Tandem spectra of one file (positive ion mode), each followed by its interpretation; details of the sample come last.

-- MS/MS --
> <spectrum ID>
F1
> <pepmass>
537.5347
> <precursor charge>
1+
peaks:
(281.2946 31) C18H37N2+
(282.2785 100) C18H36NO+
(283.2816 7)
(299.3050 23) C18H39N2O+
(537.5339 4) precursor
Interpretation: Tentatively N-[2-(hexadecanoylamino)ethyl]hexadecanamide, CCCCCCCCCCCCCCCC(=O)NCCNC(=O)CCCCCCCCCCCCCCC or a related isomer (C34H68N2O2, [M+H]+). RT = 319 s.
Structure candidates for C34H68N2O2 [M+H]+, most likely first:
- N-[2-(hexadecanoylamino)ethyl]hexadecanamide, CCCCCCCCCCCCCCCC(=O)NCCNC(=O)CCCCCCCCCCCCCCC (0.68)
- something else (0.32)

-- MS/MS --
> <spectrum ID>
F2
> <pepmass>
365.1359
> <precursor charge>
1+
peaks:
(57.0704 6) C4H9+
(69.0700 3) C5H9+
(71.0859 6) C5H11+
(80.9479 6)
(81.0701 3) C6H9+
(85.1014 2) C6H13+
(89.0598 9)
(95.0861 3) C7H11+
(105.0331 2) C7H5O+
(151.0965 11) C6H15O4+
(185.0419 2) C6H10NaO5+
(203.0534 9)
(243.0982 2) C13H16NaO3+
(365.1372 100) precursor
Interpretation: Best ion formula, uncertain: C20H22NaO5+. RT = 320 s

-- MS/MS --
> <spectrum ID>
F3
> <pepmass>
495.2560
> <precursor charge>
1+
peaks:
(69.0703 2) C5H9+
(71.0860 3) C5H11+
(81.0703 3) C6H9+
(89.0599 4) C4H9O2+
(95.0858 3) C7H11+
(101.0600 1) C5H9O2+
(107.0856 2) C8H11+
(109.1014 1) C8H13+
(133.0863 3) C6H13O3+
(211.0939 3) C9H16NaO4+
(383.1311 5) C16H24NaO9+
(437.2359 3)
(439.1936 21) C20H32NaO9+ loss of C4H8
(495.2574 100) precursor
Interpretation: C24H40NaO9+; most likely C24H40O9 as [M+Na]+. No structure assigned. This ion alone may not settle the call. RT = 320 s

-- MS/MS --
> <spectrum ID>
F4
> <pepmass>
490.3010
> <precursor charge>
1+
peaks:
(57.0704 28) C4H9+
(69.0338 11) C4H5O+
(113.0233 100) C5H5O3+
(159.0289 20) C6H7O5+
(169.0859 29) C9H13O3+
(185.0077 14) C7H5O6+
(203.0186 23) C7H7O7+
(227.1275 10) C12H19O4+
(231.0135 44) C8H7O8+
(245.1383 8) C12H21O5+
(259.0812 11) C11H15O7+
(287.0758 15)
(315.1429 31) C15H23O7+
(371.2072 14) C19H31O7+
Interpretation: C24H44NO9+; most likely C24H40O9 as [M+NH4]+. No structure assigned. Class: Carboxylic acids and derivatives. This scan alone may not settle the call. RT = 320 s

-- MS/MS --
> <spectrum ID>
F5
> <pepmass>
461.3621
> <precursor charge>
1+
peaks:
(57.0703 54) C4H9+
(69.0702 38) C5H9+
(71.0858 61) C5H11+
(73.0287 65) C3H5O2+
(81.0700 43) C6H9+
(85.1013 46) C6H13+
(89.0597 89)
(95.0855 40) C7H11+
(133.0859 51)
(199.1483 51) C15H19+
(239.1794 60) C18H23+
(285.1848 46)
(379.3363 79) C28H43+ loss of CH6O4
(425.3418 100) C29H45O2+ loss of 2 H2O
Interpretation: C29H49O4+; most likely C29H48O4 as [M+H]+. No structure assigned. This scan alone may not settle the call. RT = 320 s

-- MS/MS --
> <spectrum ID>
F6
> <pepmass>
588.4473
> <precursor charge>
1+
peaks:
(57.0704 38) C4H9+
(71.0858 35) C5H11+
(85.1012 24) C6H13+
(87.0444 15) C4H7O2+
(89.0597 100)
(121.0647 41) C8H9O+
(133.0858 65)
(147.0804 11) C10H11O+
(165.0914 28) C10H13O2+
(177.1119 18)
(289.2531 12) C20H33O+
(333.2784 22)
(403.2344 15) C20H35O8+
(571.4219 11) C32H59O8+ loss of NH3
Interpretation: Tentatively CCCCCCCCCCCCc1ccc(OCCOCCOCCOCCOCCOCCOCCO)cc1 or a related isomer (C32H58O8, [M+NH4]+). RT = 321 s.
Structure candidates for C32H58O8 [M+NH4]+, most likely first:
- CCCCCCCCCCCCc1ccc(OCCOCCOCCOCCOCCOCCOCCO)cc1 (0.09)
- CCCCCCCCCCC(C)c1ccc(OCCOCCOCCOCCOCCOCCOCCO)cc1 (in silico) (0.03)
- something else (0.88)

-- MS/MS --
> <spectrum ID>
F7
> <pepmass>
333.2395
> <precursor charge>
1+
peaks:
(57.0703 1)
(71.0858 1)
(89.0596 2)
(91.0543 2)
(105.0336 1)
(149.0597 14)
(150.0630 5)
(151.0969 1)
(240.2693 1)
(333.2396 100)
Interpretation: Best ion formula, uncertain: C19H34NaO3+. This ion alone may not settle the call. RT = 321 s

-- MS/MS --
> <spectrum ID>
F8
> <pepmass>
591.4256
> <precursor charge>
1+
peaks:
(81.0700 14) C6H9+
(107.0491 3)
(411.3622 100) C29H47O+
(412.3656 12)
(429.3729 5) C29H49O2+
Interpretation: Tentatively CCC(CCC(C)C1CCC2C3C(=O)C=C4CC(OC5OC(CO)C(O)C(O)C5O)CCC4(C)C3CCC12C)C(C)C or a related isomer (C35H58O7, [M+H]+). Class: Steroids and steroid derivatives. RT = 321 s.
Structure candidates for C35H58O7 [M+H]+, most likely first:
- CCC(CCC(C)C1CCC2C3C(=O)C=C4CC(OC5OC(CO)C(O)C(O)C5O)CCC4(C)C3CCC12C)C(C)C (0.67)
- something else (0.33)

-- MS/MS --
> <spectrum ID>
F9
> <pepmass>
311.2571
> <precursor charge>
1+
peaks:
(57.0703 51) C4H9+
(67.0545 35) C5H7+
(69.0701 34) C5H9+
(71.0858 47) C5H11+
(81.0700 62) C6H9+
(95.0855 48) C7H11+
(109.1012 28) C8H13+
(121.1011 34) C9H13+
(123.1167 23) C9H15+
(135.1167 23) C10H15+
(141.1273 60) C9H17O+
(153.1273 30) C10H17O+
(183.1379 100) C11H19O2+
(279.2313 56) C18H31O2+ loss of CH4O
Interpretation: C19H35O3+; most likely C19H34O3 as [M+H]+. No structure assigned. RT = 322 s

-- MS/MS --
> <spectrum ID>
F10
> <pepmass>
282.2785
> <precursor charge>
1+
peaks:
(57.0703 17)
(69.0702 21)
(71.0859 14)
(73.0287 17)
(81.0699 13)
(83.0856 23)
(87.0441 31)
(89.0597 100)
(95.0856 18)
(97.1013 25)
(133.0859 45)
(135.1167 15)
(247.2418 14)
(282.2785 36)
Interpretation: The ion is C18H36NO+. RT = 322 s

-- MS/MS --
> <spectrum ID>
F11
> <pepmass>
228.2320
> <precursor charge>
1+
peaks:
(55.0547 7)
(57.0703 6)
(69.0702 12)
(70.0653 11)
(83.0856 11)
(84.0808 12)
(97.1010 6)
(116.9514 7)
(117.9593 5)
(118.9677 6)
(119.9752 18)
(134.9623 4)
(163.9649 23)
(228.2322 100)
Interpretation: C14H30NO+; most likely C14H29NO as [M+H]+. No structure assigned. RT = 322 s

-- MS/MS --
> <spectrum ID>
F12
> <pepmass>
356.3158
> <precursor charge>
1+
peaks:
(57.0704 9) C4H9+
(71.0607 10)
(73.0286 100) C3H5O2+
(87.0440 10) C4H7O2+
(89.0597 93)
(95.0855 13) C7H11+
(109.1013 12) C8H13+
(133.0858 48)
(134.0888 7)
(177.1116 14)
(279.2314 17) C18H31O2+ loss of C3H11NO
(283.1753 23)
(309.8993 9)
(321.2793 9) C21H37O2+ loss of H2O + NH3
Interpretation: Best ion formula, uncertain: C21H42NO3+. RT = 323 s

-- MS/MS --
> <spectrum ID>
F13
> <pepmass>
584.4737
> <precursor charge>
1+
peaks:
(57.0703 24) C4H9+
(59.0496 8) C3H7O+
(71.0858 30) C5H11+
(73.0650 6) C4H9O+
(83.0856 5) C6H11+
(85.1013 21) C6H13+
(87.0441 6) C4H7O2+
(89.0597 100) C4H9O2+
(97.1012 6) C7H13+
(103.0755 9) C5H11O2+
(117.0911 5) C6H13O2+
(133.0858 53) C6H13O3+
(177.1122 16) C8H17O4+
(371.2276 5) C16H35O9+
Interpretation: Tentatively CCCCCCCCCCCCCCOCCOCCOCCOCCOCCOCCOCCOCCO or a related isomer (C30H62O9, [M+NH4]+). RT = 324 s.
Structure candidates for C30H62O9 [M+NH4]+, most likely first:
- CCCCCCCCCCCCCCOCCOCCOCCOCCOCCOCCOCCOCCO (0.59)
- something else (0.41)

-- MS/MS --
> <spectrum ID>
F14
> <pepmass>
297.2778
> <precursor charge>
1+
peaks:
(57.0703 34) C4H9+
(69.0702 52) C5H9+
(71.0858 25) C5H11+
(81.0699 39) C6H9+
(83.0856 43) C6H11+
(87.0441 100) C4H7O2+
(95.0855 51) C7H11+
(97.1012 38) C7H13+
(107.0855 32) C8H11+
(109.1011 30) C8H13+
(121.1012 39) C9H13+
(135.1167 41) C10H15+
(247.2414 48) C18H31+ loss of CH6O2
(265.2525 25) C18H33O+ loss of CH4O
Interpretation: Tentatively the lipid FA 18:1 methyl ester (C19H36O2, [M+H]+). RT = 325 s

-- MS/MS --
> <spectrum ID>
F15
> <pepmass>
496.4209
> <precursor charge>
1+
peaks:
(57.0703 28) C4H9+
(59.0495 20) C3H7O+
(69.0701 6) C5H9+
(71.0858 29) C5H11+
(85.1012 20) C6H13+
(89.0597 100)
(103.0753 24) C5H11O2+
(133.0858 51)
(139.0751 6) C8H11O2+
(147.1015 9) C7H15O3+
(177.1121 14)
(283.1751 13) C12H27O7+
(297.1887 7)
(479.3947 9) C26H55O7+ loss of NH3
Interpretation: Tentatively 3,6,9,12,15,18-Hexaoxadotriacontan-1-ol, CCCCCCCCCCCCCCOCCOCCOCCOCCOCCOCCO or a related isomer (C26H54O7, [M+NH4]+). RT = 326 s.
Structure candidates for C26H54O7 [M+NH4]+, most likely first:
- 3,6,9,12,15,18-Hexaoxadotriacontan-1-ol, CCCCCCCCCCCCCCOCCOCCOCCOCCOCCOCCO (0.56)
- something else (0.44)

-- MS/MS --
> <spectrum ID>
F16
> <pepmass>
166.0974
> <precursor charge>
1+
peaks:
(83.0605 10) C4H7N2+ loss of C4H5NO
(84.0445 6) C4H6NO+ loss of C4H6N2
(84.9598 10)
(87.0441 4)
(107.0603 7) C6H7N2+ loss of C2H5NO
(124.0869 100) C6H10N3+ loss of C2H2O
(125.0710 9) C6H9N2O+ loss of C2H3N
(125.0821 10)
(125.0904 3)
(142.9667 4)
(148.0869 14) C8H10N3+ loss of H2O
(149.0706 3)
(166.0974 41) precursor
Interpretation: C8H12N3O+; most likely C8H11N3O as [M+H]+. No structure assigned. RT = 327 s.
Structure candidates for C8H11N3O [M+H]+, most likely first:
- N-(2,5-dimethylpyrimidin-4-yl)acetamide, CC(=O)Nc1nc(C)ncc1C (in silico) (0.09)
- CC(=O)Nc1cnc(C)nc1C (in silico) (0.04)
- CC(=O)Nc1nc(C)cnc1C (in silico) (0.04)
- something else (0.83)

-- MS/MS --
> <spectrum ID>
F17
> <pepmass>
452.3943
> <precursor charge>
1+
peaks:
(57.0703 27) C4H9+
(59.0496 7) C3H7O+
(71.0858 25) C5H11+
(73.0650 4) C4H9O+
(85.1012 20) C6H13+
(89.0597 100)
(97.1012 5) C7H13+
(103.0753 11) C5H11O2+
(133.0859 55)
(151.0965 4) C6H15O4+
(177.1122 12)
(239.1487 21) C10H23O6+
(435.3686 15) C24H51O6+ loss of NH3
(447.3453 5)
Interpretation: Tentatively CCCCCCCCCCCCCCOCCOCCOCCOCCOCCO or a related isomer (C24H50O6, [M+NH4]+). RT = 327 s.
Structure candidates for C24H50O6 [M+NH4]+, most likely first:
- CCCCCCCCCCCCCCOCCOCCOCCOCCOCCO (0.55)
- something else (0.45)

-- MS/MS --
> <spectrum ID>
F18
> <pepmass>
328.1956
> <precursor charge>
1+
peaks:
(73.0287 41) C3H5O2+
(87.0441 3)
(89.0597 100) C4H9O2+ (*CCOCCO)
(90.0630 4)
(107.0704 3)
(133.0859 55) C6H13O3+ (*CCOCCOCCO)
(177.1123 16) C8H17O4+ (*CCOCCOCCOCCO)
(283.1746 28) C12H27O7+ loss of CH3NO
(311.1698 6) C13H27O8+ loss of NH3
Interpretation: [M+NH4]+ of C13H26O8, probably O=COCCOCCOCCOCCOCCOCCO. RT = 327 s.
Structure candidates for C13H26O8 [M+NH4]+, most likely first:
- O=COCCOCCOCCOCCOCCOCCO (0.75)
- something else (0.25)

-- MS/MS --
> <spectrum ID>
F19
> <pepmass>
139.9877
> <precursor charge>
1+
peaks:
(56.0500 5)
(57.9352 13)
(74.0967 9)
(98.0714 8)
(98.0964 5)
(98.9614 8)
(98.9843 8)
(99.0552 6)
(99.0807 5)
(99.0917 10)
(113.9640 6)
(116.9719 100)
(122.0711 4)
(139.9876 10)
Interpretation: Probably not a sample metabolite as such: nickel adduct ion, NiC4H6N2+. RT = 327 s

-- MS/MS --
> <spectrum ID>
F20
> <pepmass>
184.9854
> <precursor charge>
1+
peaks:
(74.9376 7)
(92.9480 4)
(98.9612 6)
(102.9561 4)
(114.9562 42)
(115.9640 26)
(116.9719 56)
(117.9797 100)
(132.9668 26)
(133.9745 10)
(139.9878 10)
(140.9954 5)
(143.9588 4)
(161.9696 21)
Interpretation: Reads as inorganic or metal-containing ion. RT = 327 s

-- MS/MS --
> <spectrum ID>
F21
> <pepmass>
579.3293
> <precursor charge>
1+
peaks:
(145.0048 7) C5H6O3P+
(152.9947 18) C3H6O5P+
(162.9790 18) C4H4O5P+
(180.9895 94) C4H6O6P+
(191.0102 7) C6H8O5P+
(216.9895 10) C7H6O6P+
(219.0053 16) C7H8O6P+
(235.0001 55) C7H8O7P+
(237.0521 14) C8H14O6P+
(244.9843 20) C8H6O7P+
(262.9947 100) C8H8O8P+
(319.0573 17)
(375.1202 7)
(449.1932 8) C20H34O9P+
Interpretation: Best ion formula, uncertain: C28H52O10P+. RT = 328 s

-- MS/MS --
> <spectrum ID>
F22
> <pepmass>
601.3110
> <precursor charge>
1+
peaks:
(177.0286 9) C4H11NaO4P+
(179.0678 34) C8H12NaO3+
(213.0287 9) C7H11NaO4P+
(215.0444 3) C7H13NaO4P+
(259.0338 42) C8H13NaO6P+
(287.1008 4) C11H21NaO5P+
(315.0959 61) C12H21NaO6P+
(369.1077 3) C15H23NaO7P+
(443.1806 6) C19H33NaO8P+
(471.1750 6) C20H33NaO9P+
(499.2428 19) C23H41NaO8P+
(527.2379 16) C24H41NaO9P+ loss of C4H10O
(545.2484 10) C24H43NaO10P+ loss of C4H8
(601.3112 100) precursor
Interpretation: C28H51NaO10P+; most likely C28H51O10P as [M+Na]+. No structure assigned. RT = 328 s

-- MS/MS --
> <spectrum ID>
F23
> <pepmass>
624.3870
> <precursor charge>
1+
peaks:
(152.9946 11) C3H6O5P+
(162.9790 14) C4H4O5P+
(180.9896 90) C4H6O6P+
(216.9895 7) C7H6O6P+
(219.0053 15) C7H8O6P+
(235.0002 41) C7H8O7P+
(237.0522 17) C8H14O6P+
(244.9843 18) C8H6O7P+
(262.9948 100) C8H8O8P+
(293.1141 9) C12H22O6P+
(319.0573 20) C12H16O8P+
(375.1208 12)
(393.1312 8)
(449.1935 24)
Interpretation: Best ion formula, uncertain: C30H59NO10P+. RT = 328 s

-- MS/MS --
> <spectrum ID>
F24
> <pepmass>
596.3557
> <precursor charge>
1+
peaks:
(152.9945 14) C3H6O5P+
(162.9790 15) C4H4O5P+
(180.9896 100) C4H6O6P+
(216.9900 8) C7H6O6P+
(219.0057 12) C7H8O6P+
(235.0002 42) C7H8O7P+
(237.0517 15) C8H14O6P+
(244.9838 15) C8H6O7P+
(262.9948 94) C8H8O8P+
(293.1142 7) C12H22O6P+
(319.0577 17) C12H16O8P+
(375.1215 10)
(393.1291 8)
(449.1929 18)
Interpretation: Best ion formula, uncertain: C28H55NO10P+. RT = 328 s

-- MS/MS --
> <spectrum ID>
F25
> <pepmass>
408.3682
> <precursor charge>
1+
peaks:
(57.0704 32) C4H9+
(59.0497 18) C3H7O+
(71.0858 36) C5H11+
(80.9481 6)
(85.1012 22) C6H13+
(89.0597 100)
(103.0753 27) C5H11O2+
(107.0703 7) C4H11O3+
(133.0860 38)
(177.1126 8)
(195.1226 48) C8H19O5+
(209.1381 16) C9H21O5+
(367.1900 14)
(391.3401 16) C22H47O5+ loss of NH3
Interpretation: Tentatively 2-[2-[2-(2-tetradecoxyethoxy)ethoxy]ethoxy]ethanol, CCCCCCCCCCCCCCOCCOCCOCCOCCO or a related isomer (C22H46O5, [M+NH4]+). RT = 329 s.
Structure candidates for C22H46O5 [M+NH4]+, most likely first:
- 2-[2-[2-(2-tetradecoxyethoxy)ethoxy]ethoxy]ethanol, CCCCCCCCCCCCCCOCCOCCOCCOCCO (0.67)
- something else (0.33)

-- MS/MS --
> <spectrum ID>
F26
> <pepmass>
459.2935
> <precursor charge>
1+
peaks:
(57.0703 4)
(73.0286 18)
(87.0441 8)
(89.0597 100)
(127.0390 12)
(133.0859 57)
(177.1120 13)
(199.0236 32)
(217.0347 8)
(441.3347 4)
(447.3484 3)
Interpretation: Low-mass fragments fit 133.0859 C6H13O3+, 127.0390 C6H7O3+, 89.0597 C4H9O2+, 87.0441 C4H7O2+, 73.0286 C3H5O2+. No confident formula. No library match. RT = 329 s

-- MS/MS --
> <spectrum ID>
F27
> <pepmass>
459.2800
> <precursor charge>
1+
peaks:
(73.0287 17) C3H5O2+
(87.0441 8) C4H7O2+
(89.0597 100) C4H9O2+
(133.0859 50) C6H13O3+
(177.1123 10) C8H17O4+
(199.0238 10) C8H7O6+
(441.3351 4)
Interpretation: Tentatively decaethylene glycol, OCCOCCOCCOCCOCCOCCOCCOCCOCCOCCO (C20H42O11, [M+H]+). RT = 329 s.
Structure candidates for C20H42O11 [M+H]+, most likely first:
- decaethylene glycol, OCCOCCOCCOCCOCCOCCOCCOCCOCCOCCO (0.66)
- something else (0.34)

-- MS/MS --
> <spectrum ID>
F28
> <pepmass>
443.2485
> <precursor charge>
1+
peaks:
(73.0287 100) C3H5O2+
(80.9480 5)
(81.0700 5) C6H9+
(83.0857 6) C6H11+
(87.0441 4) C4H7O2+
(89.0597 73) C4H9O2+
(95.0854 6) C7H11+
(133.0859 38) C6H13O3+
(177.1122 7) C8H17O4+
Interpretation: C19H39O11+; most likely C19H38O11 as [M+H]+. No structure assigned. RT = 332 s.
Structure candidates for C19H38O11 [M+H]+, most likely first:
- O=COCCOCCOCCOCCOCCOCCOCCOCCOCCO (in silico) (0.17)
- O=C(O)CCOCCOCCOCCOCCOCCOCCOCCOCCO (0.05)
- something else (0.78)

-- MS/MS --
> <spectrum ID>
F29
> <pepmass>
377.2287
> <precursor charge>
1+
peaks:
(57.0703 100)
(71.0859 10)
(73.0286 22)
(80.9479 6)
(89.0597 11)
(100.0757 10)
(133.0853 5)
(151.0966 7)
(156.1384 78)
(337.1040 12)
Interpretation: Low-mass fragments fit 156.1384 C9H18NO+, 100.0757 C5H10NO+, 89.0597 C4H9O2+, 73.0286 C3H5O2+, 71.0859 C5H11+, 57.0703 C4H9+. Candidate ion formulas, none certain: C17H33N2O7+ (81% of fragment height). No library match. RT = 333 s

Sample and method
Source given for the study: environmental samples
Instrument: Q Exactive
Preparation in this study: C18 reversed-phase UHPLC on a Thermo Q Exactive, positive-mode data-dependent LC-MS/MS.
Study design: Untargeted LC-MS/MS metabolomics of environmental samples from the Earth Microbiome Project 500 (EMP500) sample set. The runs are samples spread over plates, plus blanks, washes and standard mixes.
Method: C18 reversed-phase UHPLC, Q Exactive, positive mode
Dataset: EMP 500 Metabolomics
Keywords: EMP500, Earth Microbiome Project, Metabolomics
